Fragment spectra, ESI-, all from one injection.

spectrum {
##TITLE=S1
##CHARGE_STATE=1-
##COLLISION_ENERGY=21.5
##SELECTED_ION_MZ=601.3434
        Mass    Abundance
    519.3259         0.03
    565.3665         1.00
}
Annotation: Tentative formulas, best first: C33H55Cl2O5- 0.09. Losses from the precursor: HCl to 565.3665. It comes off at 945 s.

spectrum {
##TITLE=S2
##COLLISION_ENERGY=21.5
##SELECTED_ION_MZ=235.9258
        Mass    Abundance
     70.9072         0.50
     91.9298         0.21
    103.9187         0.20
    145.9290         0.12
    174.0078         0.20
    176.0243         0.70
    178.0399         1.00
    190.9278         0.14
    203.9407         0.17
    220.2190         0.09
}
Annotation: Reads as inorganic or metal-containing ion. This scan alone may not settle the call. (p = 0.78). It comes off at 946 s.

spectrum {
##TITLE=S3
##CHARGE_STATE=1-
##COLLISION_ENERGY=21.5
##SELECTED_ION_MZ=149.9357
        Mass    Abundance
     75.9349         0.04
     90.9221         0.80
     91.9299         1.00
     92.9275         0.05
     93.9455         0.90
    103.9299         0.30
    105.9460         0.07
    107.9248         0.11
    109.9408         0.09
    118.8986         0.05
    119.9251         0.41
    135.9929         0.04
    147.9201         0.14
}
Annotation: Reads as inorganic or metal-containing ion. (p = 0.80). It comes off at 948 s.

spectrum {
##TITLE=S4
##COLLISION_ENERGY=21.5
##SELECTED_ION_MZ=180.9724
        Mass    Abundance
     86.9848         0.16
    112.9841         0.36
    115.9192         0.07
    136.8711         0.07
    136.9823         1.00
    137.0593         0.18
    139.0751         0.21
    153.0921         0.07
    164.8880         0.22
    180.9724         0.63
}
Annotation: Reads as inorganic or metal-containing ion. (p = 0.80) The spectrum may be mixed. It comes off at 949 s.

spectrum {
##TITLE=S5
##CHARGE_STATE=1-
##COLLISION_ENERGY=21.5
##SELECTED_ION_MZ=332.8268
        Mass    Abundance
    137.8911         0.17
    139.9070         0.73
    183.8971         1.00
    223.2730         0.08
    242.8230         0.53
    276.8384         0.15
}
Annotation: Reads as inorganic or metal-containing ion. (p = 0.80). It comes off at 949 s.

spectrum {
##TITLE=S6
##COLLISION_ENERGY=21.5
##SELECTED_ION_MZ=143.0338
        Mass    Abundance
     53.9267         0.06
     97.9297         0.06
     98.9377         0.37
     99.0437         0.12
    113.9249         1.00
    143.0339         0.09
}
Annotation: Reads as inorganic or metal-containing ion. (p = 0.80) The spectrum may be mixed. It comes off at 949 s.

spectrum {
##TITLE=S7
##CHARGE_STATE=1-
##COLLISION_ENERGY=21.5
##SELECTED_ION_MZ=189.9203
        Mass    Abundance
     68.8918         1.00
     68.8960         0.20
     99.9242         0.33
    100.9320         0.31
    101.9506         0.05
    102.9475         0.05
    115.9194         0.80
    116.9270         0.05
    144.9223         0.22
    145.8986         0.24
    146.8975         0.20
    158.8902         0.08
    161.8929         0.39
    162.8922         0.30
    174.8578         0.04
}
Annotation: Reads as inorganic or metal-containing ion. (p = 0.80). It comes off at 950 s.

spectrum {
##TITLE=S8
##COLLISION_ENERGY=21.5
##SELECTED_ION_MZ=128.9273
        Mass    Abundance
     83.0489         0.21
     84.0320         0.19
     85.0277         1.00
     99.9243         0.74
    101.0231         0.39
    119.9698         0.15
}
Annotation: Reads as inorganic or metal-containing ion. This scan alone may not settle the call. (p = 0.78) The spectrum may be mixed. It comes off at 952 s.

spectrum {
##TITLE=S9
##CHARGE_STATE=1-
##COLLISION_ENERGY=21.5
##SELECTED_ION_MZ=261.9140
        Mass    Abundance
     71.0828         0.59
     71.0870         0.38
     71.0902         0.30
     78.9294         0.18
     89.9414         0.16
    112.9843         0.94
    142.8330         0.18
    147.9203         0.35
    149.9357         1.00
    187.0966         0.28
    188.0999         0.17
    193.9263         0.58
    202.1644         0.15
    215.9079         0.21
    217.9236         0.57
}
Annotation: Reads as inorganic or metal-containing ion. (p = 0.80). It comes off at 952 s.

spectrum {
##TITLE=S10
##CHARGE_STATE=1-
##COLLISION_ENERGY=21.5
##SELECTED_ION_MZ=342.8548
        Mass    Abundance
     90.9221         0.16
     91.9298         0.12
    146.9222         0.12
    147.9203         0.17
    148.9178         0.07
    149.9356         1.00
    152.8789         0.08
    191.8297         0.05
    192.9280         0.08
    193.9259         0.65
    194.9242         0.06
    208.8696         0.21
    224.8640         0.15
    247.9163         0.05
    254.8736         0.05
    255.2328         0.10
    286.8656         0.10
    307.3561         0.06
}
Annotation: Reads as inorganic or metal-containing ion. (p = 0.80). It comes off at 953 s.

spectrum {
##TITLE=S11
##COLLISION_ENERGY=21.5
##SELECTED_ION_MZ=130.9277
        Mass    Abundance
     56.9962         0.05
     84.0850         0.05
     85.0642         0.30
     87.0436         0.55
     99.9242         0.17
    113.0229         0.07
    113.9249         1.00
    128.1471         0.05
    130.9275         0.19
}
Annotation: Reads as inorganic or metal-containing ion. (p = 0.80) The spectrum may be mixed. It comes off at 953 s.

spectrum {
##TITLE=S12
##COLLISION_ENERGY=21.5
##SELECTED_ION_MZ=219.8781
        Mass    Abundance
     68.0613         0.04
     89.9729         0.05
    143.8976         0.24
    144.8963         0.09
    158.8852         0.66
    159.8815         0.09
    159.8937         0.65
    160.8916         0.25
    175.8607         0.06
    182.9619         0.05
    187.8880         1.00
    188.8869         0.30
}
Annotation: Reads as inorganic or metal-containing ion. (p = 0.80). It comes off at 954 s.

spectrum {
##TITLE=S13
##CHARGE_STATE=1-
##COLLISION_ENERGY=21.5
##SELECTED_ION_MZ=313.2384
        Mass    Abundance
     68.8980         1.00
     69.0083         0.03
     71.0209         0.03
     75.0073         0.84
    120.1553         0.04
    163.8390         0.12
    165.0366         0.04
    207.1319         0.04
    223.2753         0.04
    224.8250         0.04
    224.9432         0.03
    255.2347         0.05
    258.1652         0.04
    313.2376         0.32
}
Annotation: Best ion formula, uncertain: C18H33O4-. Much of the strong signal is not assigned to this ion. It comes off at 954 s.

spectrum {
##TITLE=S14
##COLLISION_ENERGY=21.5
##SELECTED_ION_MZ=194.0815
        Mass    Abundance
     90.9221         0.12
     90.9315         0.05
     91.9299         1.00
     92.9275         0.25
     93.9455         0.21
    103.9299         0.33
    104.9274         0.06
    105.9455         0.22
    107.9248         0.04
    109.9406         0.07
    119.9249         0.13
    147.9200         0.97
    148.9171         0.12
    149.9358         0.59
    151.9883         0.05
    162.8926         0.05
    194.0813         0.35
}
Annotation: Reads as inorganic or metal-containing ion. (p = 0.80) The spectrum may be mixed. It comes off at 954 s.

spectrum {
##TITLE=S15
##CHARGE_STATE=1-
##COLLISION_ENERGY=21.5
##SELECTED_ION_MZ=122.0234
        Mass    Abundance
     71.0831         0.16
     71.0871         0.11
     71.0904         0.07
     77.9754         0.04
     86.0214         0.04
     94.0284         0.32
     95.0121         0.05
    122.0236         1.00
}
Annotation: Losses from the precursor: HCN to 95.0121, CO to 94.0284. It comes off at 954 s.

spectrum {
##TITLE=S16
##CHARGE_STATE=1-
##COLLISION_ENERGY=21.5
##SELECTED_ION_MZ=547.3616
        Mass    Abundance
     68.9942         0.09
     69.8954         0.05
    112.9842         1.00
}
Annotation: Composition C30H50F3O5-; not identified further. This ion alone may not settle the call. It comes off at 955 s.

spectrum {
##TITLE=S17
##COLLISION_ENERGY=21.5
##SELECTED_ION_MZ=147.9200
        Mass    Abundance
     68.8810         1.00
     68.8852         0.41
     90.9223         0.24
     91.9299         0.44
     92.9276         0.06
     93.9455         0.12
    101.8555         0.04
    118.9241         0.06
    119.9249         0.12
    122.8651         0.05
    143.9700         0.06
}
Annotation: Reads as inorganic or metal-containing ion. (p = 0.80). It comes off at 955 s.

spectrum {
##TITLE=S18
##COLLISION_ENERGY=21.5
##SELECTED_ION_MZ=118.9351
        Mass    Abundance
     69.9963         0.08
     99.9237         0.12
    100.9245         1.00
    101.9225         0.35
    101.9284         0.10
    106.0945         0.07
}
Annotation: Reads as inorganic or metal-containing ion. This scan alone may not settle the call. (p = 0.78) The spectrum may be mixed. It comes off at 955 s.

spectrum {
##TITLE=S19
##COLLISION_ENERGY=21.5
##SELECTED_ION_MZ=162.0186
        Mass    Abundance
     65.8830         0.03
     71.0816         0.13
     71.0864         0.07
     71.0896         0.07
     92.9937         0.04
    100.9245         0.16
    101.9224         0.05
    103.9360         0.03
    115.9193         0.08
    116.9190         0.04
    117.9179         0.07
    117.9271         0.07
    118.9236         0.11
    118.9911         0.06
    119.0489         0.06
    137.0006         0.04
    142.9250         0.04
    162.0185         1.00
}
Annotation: Reads as inorganic or metal-containing ion. (p = 0.80) The spectrum may be mixed. It comes off at 956 s.

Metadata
Source: Solanum lycopersicum
Instrument: Thermo Q Exactive Plus Orbitrap
Method: C30 reversed phase, negative mode
Treatment: control (no waterlogging)
Material: roots
Strain: Moneymaker
Extract: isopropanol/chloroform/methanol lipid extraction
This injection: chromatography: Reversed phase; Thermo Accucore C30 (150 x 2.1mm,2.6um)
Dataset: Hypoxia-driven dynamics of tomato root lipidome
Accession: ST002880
